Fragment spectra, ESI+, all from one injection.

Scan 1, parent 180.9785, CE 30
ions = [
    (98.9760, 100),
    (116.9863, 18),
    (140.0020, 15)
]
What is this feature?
Likely inorganic or metal-containing ion. The spectrum may be mixed. Elutes at 541 s.

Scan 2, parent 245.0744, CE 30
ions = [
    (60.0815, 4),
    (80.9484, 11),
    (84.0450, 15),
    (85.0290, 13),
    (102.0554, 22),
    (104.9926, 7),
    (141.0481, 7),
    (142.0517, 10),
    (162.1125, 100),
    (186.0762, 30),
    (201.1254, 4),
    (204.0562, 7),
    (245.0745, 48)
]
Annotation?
Low-mass fragments fit 102.0554 C4H8NO2+, 85.0290 C4H5O2+, 84.0450 C4H6NO+. Formula: undetermined. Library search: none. The spectrum may be mixed. Elutes at 549 s.

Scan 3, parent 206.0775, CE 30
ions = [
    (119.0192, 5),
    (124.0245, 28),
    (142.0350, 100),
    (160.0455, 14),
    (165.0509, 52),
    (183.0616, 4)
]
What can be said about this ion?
Reads as magnesium adduct ion (MgC8H12N3O2+). Elutes at 565 s.

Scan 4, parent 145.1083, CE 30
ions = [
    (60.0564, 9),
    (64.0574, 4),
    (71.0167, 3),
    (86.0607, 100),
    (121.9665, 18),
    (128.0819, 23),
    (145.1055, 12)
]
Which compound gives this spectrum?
Losses from the precursor: NH3 to 128.0819. Fragments: 128.0819 C5H10N3O+, 86.0607 C4H8NO+. Likely 4-guanidinobutanamide, NC(=O)CCCN=C(N)N (C5H12N4O, [M+H]+). Elutes at 551 s.
Ranked candidates for C5H12N4O [M+H]+: 4-guanidinobutanamide, NC(=O)CCCN=C(N)N (0.81); something else (0.19)

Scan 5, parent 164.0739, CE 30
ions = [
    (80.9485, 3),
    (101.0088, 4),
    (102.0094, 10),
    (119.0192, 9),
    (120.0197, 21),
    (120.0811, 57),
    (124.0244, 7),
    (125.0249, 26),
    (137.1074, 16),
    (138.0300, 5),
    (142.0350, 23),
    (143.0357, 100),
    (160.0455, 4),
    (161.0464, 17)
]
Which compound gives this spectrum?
Ion formula probably C6H14NO2S+. This scan alone may not settle the call. Much of the strong signal is not assigned to this ion. Elutes at 522 s.

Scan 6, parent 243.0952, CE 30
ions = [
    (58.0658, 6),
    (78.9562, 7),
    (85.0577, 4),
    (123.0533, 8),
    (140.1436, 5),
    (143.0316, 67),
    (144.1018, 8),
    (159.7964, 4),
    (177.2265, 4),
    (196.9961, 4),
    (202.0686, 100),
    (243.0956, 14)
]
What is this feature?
Low-mass fragments fit 58.0658 C3H8N+. Formula: undetermined. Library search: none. Elutes at 547 s.

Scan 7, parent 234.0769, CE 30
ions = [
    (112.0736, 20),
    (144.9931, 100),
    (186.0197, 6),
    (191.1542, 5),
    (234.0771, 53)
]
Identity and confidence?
Fragment formulas: 144.9931 C3H6NaO3S+, 112.0736 C4H11NNaO+. Tentatively C[N+](C)(CCO)CCCS(=O)(=O)[O-] (C7H17NO4S, [M+Na]+). Likely class: Organic sulfonic acids and derivatives. Elutes at 565 s.
Ranked candidates for C7H17NO4S [M+Na]+: C[N+](C)(CCO)CCCS(=O)(=O)[O-] (0.53); something else (0.47)

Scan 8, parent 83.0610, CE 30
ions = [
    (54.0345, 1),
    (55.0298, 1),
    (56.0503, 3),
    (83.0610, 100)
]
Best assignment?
Losses from the precursor: HCN to 56.0503, C2H4 to 55.0298. Assigned ions: 56.0503 C3H6N+, 55.0298 C2H3N2+, 54.0345 C3H4N+. Ion formula probably C4H7N2+. Likely class: Azoles. Elutes at 544 s.
Ranked candidates for C4H6N2 [M+H]+: Fomepizole, Cc1cn[nH]c1 (0.32); 4-methylimidazole, Cc1cnc[nH]1 (0.12); 1-Methylimidazole, Cn1ccnc1 (0.04); 2-Methylimidazole, Cc1ncc[nH]1 (0.04); something else (0.48)

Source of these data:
Source: Mus musculus
Instrument: Thermo Q Exactive HF-X Orbitrap
Genotype: wild type
Method: HILIC positive mode
Extract: acetonitrile/methanol/water 4/4/2
Material: Liver
Treatment: fed (control)
Project: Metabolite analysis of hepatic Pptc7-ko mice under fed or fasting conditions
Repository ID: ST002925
